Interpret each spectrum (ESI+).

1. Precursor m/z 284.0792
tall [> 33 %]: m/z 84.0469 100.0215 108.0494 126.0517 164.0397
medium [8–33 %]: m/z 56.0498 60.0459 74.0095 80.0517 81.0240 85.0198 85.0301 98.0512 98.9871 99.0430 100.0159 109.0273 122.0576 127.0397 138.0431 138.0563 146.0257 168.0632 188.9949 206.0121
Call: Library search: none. Formula: undetermined. Mass differences fit C6H8O6 to 108.0494. Low-mass fragments fit 60.0459 C2H6NO+, 56.0498 C3H6N+. The spectrum may be mixed. Retention 7.9 min.

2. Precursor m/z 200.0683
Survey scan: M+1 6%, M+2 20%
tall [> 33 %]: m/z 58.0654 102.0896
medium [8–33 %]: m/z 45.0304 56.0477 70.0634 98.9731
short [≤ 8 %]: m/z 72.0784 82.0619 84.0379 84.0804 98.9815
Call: Tentative composition C5H15NO5P+. This spectrum alone may not be enough to confirm it. Retention 7.9 min.

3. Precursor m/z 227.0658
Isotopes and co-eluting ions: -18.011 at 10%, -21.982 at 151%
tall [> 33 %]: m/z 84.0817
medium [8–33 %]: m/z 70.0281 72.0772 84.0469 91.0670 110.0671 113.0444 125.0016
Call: Tentative composition C9H11N2O5+. A better scan would help confirm this. Retention 7.9 min.

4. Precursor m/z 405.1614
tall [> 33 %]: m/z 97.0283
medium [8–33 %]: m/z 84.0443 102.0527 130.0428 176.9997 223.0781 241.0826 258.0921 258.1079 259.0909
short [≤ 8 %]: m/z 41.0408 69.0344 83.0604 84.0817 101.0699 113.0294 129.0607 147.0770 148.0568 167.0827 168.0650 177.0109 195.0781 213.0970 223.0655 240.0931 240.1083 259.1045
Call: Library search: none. Tentative formulas, best first: C15H25N4O9+ (score 0.16, explains 97%). Low-mass fragments fit 101.0699 C4H9N2O+. The spectrum may be mixed. Retention 7.9 min.

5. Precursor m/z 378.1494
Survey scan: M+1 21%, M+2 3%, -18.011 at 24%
tall [> 33 %]: m/z 84.0443 [C4H6NO+] 102.0527 120.0693 130.0492 [C5H8NO3+] 186.0737 [C3H12N3O6+ (C11H12O3 lost)] 231.1013
medium [8–33 %]: m/z 56.0487 [C3H6N+] 70.0622 74.0579 74.0664 122.0560 124.0701 124.9403 129.0958 140.0680 141.0960 150.0555 [C8H8NO2+] 166.0707 [C5H12NO5+] 166.1178 [C5H16N3O3+] 168.0650 [C8H10NO3+] 169.0575 185.0821 [C9H13O4+ (C5H11N3O5 lost)] 187.0661 188.0919 [C8H14NO4+ (C6H10N2O5 lost)] 196.0568 [C4H10N3O6+ (C10H14O3 lost)] 232.0786 [C4H14N3O8+ (C10H10O lost)] 241.0804 [C10H13N2O5+ (C4H11NO4 lost)] 249.1033
Call: Likely formula C14H23N3O9 ([M+H]+, ion C14H24N3O9+). Class: Carboxylic acids and derivatives. (p = 0.88). Retention 7.9 min.
Structure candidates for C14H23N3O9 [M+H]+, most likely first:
  Glu-Glu-Thr, CC(O)C(NC(=O)C(CCC(=O)O)NC(=O)C(N)CCC(=O)O)C(=O)O: 0.22
  CC(O)C(NC(=O)C(CCC(=O)O)NC(=O)CCC(N)C(=O)O)C(=O)O (in silico): 0.05
  something else: 0.73

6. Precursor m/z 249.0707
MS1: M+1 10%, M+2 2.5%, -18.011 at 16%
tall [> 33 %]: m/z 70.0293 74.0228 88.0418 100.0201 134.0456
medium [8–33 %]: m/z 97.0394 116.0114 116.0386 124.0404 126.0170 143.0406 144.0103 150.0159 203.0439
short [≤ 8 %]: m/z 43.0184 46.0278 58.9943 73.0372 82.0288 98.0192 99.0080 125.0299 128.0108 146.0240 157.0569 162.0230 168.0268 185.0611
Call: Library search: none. Formula: undetermined. Low-mass fragments fit 99.0080 C4H3O3+, 82.0288 C4H4NO+, 74.0228 C2H4NO2+, 70.0293 C3H4NO+, 43.0184 C2H3O+. Retention 7.9 min.

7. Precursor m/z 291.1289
tall [> 33 %]: m/z 70.0645 [C4H8N+] 84.0469 88.0392 [C3H6NO2+] 116.0689
medium [8–33 %]: m/z 60.0556 70.0269 72.0772 74.0204 84.0791 [C5H10N+] 85.0340 98.0581 98.9829 113.0698 [C5H9N2O+ (C5H10N2O5 lost)] 114.0566 115.0824 116.0235 130.0572 131.0382 133.0939 134.0391 144.0693 158.0482 158.0605 158.0853 158.0994 159.0638 176.0680 246.0917
Call: [M+H]+ of C10H18N4O6; a weak lead is Argininosuccinic acid, N=C(NCCCC(N)C(=O)O)NC(CC(=O)O)C(=O)O or something close to it. Class: Carboxylic acids and derivatives. (p = 0.58). Retention 7.9 min.
Structure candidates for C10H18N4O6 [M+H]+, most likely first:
  Argininosuccinic acid, N=C(NCCCC(N)C(=O)O)NC(CC(=O)O)C(=O)O: 0.36
  something else: 0.64

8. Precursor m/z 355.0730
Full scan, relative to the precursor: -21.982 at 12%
tall [> 33 %]: m/z 84.0868 85.0379 130.0492 [C5H8NO3+] 131.0462 [C4H7N2O3+] 162.0176 177.0259 177.0483 [C9H9N2S+ (CH10N2O6S lost)] 235.0293
medium [8–33 %]: m/z 70.0657 [C4H8N+] 84.0430 84.0778 92.0081 107.9909 131.0334 [C5H7O4+] 136.0460 144.0086 147.0736 167.0791 208.9978 250.0824
Call: [M+H]+ of C10H18N4O6S2; a weak lead is Cys-Gly disulfide, NC(CSSCC(N)C(=O)NCC(=O)O)C(=O)NCC(=O)O or something close to it. Class: Carboxylic acids and derivatives. A better scan would help confirm this. (p = 0.69). Retention 7.9 min.
Structure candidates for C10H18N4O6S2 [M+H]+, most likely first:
  Cys-Gly disulfide, NC(CSSCC(N)C(=O)NCC(=O)O)C(=O)NCC(=O)O: 0.69
  something else: 0.31

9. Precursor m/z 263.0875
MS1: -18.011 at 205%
tall [> 33 %]: m/z 84.0430 [C4H6NO+ (C5H9NO6 lost)] 134.0440 [C4H8NO4+ (C5H7NO3 lost)]
medium [8–33 %]: m/z 74.0204 88.0365 102.0527 116.0371 181.0666
short [≤ 8 %]: m/z 41.0398 46.0297 56.0498 [C3H6N+] 136.0444 139.0454 182.0379
Call: [M+H]+ of C9H14N2O7; best candidate, uncertain: Glutamylaspartate, NC(CCC(=O)NC(CC(=O)O)C(=O)O)C(=O)O. Class: Carboxylic acids and derivatives. (p = 0.63). Retention 7.9 min.
Structure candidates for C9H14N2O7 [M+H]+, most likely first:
  Glutamylaspartate, NC(CCC(=O)NC(CC(=O)O)C(=O)O)C(=O)O: 0.63
  something else: 0.37

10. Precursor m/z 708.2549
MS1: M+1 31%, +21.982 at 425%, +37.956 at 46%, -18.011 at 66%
tall [> 33 %]: m/z 204.0864 [C8H14NO5+] 222.0969 [C8H16NO6+] 384.1523 [C14H26NO11+]
medium [8–33 %]: m/z 126.0596 168.0614 366.1385 [C14H24NO10+] 528.1610 528.1868 [C20H34NO15+ (C6H12O6 lost)] 528.1998 546.1905 [C16H36NO19+ (C10H10O2 lost)] 546.2266 690.2482 [C26H44NO20+ (H2O lost)]
short [≤ 8 %]: m/z 70.0657 [C4H8N+] 86.0921 126.0485 163.0567 186.0661 186.0795 215.1347 265.0876 [C17H13O3+] 325.0997 366.1062 [C13H20NO11+] 366.1680 [C22H24NO4+] 384.7860 528.2288 [C21H38NO14+ (C5H8O7 lost)] 595.3245 690.3184 705.1507
Call: Tentative composition C26H46NO21+. This ion alone may not settle the call. (p = 0.82). Retention 7.9 min.

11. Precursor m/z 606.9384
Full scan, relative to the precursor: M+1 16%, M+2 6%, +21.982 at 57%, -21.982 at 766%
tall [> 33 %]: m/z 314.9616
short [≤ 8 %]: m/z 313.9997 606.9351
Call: Reads as inorganic or metal-containing ion. (p = 0.65). Retention 7.9 min.

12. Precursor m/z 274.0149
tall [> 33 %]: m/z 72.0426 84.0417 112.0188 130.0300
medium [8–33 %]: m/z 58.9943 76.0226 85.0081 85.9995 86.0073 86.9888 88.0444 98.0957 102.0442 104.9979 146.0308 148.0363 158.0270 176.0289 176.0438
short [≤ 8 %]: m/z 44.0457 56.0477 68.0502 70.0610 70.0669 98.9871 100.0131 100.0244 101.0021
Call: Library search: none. Formula: undetermined. Low-mass fragments fit 68.0502 C4H6N+. Retention 7.9 min.

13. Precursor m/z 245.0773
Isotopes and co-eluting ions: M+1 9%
tall [> 33 %]: m/z 84.0430 [C4H6NO+ (C5H7NO5 lost)]
medium [8–33 %]: m/z 74.0228 [C2H4NO2+ (C7H9NO4 lost)] 88.0405 [C3H6NO2+ (C6H7NO4 lost)] 97.0242
short [≤ 8 %]: m/z 41.0398 46.0288 [CH4NO+ (C8H9NO5 lost)] 56.0466 70.0293 [C3H4NO+ (C6H9NO5 lost)] 70.0645 [C4H8N+ (C5H5NO6 lost)] 86.0934 98.9843 99.0024 99.0472 112.0426 112.0485 116.0250 129.0671 134.0472 136.0345 136.0444 139.0487 142.0239 171.0990 181.0515 182.0436 [C8H8NO4+ (CH5NO2 lost)] 184.0779
Call: Tentative composition C9H13N2O6+. (p = 0.65). Retention 7.9 min.
Structure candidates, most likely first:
  PyroGlu-Asp, O=C(O)CC(NC(=O)C1CCC(=O)N1)C(=O)O as [M+H]+: 0.16
  Glutamylaspartate, NC(CCC(=O)NC(CC(=O)O)C(=O)O)C(=O)O as [M+H-H2O]+: 0.04
  something else: 0.80

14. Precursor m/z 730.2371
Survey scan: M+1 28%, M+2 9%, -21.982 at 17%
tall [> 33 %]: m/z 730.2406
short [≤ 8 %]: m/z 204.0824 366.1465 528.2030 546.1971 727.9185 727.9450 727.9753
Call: Tentative composition C26H45NNaO21+. (p = 0.59). Retention 7.9 min.
Structure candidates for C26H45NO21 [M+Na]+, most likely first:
  CC(=O)NC1C(O)OC(CO)C(OC2OC(CO)C(O)C(OC3OC(CO)C(O)C(O)C3OC3OC(CO)C(O)C(O)C3O)C2O)C1O: 0.11
  Man3GlcNAc, CC(=O)NC1C(O)OC(CO)C(OC2OC(COC3OC(CO)C(O)C(O)C3O)C(O)C(OC3OC(CO)C(O)C(O)C3O)C2O)C1O: 0.06
  beta-GalpNAc-(1->3)-Galp-(1->4)-Galp-(1->4)-Glcp, CC(=O)NC1C(OC2C(O)C(CO)OC(OC3C(CO)OC(OC4C(CO)OC(O)C(O)C4O)C(O)C3O)C2O)OC(CO)C(O)C1O: 0.06
  CC(=O)NC1C(OC2C(O)C(CO)OC(OC3C(O)C(CO)OC(OC4C(CO)OC(O)C(O)C4O)C3O)C2O)OC(CO)C(O)C1O: 0.06
  beta-GalpNAc-(1->3)-Galp-(1->3)-Galp-(1->3)-Glcp, CC(=O)NC1C(OC2C(O)C(CO)OC(OC3C(O)C(CO)OC(OC4C(O)C(O)OC(CO)C4O)C3O)C2O)OC(CO)C(O)C1O: 0.05
  something else: 0.66

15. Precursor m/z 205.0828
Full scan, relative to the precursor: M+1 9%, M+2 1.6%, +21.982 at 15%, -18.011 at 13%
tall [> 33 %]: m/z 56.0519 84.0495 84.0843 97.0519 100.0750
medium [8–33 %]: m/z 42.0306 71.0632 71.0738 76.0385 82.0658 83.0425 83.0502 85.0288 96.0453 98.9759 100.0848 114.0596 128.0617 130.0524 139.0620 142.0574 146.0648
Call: Tentative composition C7H13N2O5+. A better scan would help confirm this. Some main peaks are unassigned, so the spectrum may be mixed. Retention 7.9 min.

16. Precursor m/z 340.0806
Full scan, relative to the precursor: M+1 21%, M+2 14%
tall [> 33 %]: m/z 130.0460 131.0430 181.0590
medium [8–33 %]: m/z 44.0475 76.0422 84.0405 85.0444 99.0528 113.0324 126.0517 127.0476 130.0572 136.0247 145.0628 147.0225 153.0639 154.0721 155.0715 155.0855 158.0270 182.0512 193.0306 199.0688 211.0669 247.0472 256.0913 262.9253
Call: The ion is C10H18N3O8S+. Retention 7.9 min.

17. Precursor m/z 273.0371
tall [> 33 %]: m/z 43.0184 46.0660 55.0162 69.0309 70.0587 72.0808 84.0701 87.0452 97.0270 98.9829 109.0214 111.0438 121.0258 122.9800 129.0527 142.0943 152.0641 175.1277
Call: The ion is C7H14O9P+. A better scan would help confirm this. Some main peaks are unassigned, so the spectrum may be mixed. Retention 7.9 min.

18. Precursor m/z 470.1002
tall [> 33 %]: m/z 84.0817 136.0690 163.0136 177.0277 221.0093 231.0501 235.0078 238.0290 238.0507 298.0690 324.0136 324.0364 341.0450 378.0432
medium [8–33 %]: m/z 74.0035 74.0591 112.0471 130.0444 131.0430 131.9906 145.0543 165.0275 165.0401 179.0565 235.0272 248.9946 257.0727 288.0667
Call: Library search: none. Formula: undetermined. Low-mass fragments fit 84.0817 C5H10N+, 74.0591 C3H8NO+. Possible markers: 84.0817 (lysine or pipecolate immonium). Retention 7.9 min.

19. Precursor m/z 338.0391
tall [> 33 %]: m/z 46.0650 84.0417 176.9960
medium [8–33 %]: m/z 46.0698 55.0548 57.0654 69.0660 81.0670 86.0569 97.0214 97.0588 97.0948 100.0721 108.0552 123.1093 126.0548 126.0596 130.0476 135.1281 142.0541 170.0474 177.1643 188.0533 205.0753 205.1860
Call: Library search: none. Tentative formulas, best first: C12H14NNaO7P+ (score 0.13, explains 66%). Low-mass fragments fit 55.0548 C4H7+, 46.0650 C2H8N+. The spectrum may be mixed. Retention 7.9 min.

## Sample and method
Organism: Homo sapiens
Instrument: ABI Sciex 6600 TripleTOF
Study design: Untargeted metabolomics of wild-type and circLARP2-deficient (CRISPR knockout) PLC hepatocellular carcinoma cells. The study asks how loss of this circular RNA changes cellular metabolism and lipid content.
Genotype: circLARP2 knockout
Strain: PLC/PRF/5 (PLC) hepatocellular carcinoma cell line
Material: Cultured cells
Sample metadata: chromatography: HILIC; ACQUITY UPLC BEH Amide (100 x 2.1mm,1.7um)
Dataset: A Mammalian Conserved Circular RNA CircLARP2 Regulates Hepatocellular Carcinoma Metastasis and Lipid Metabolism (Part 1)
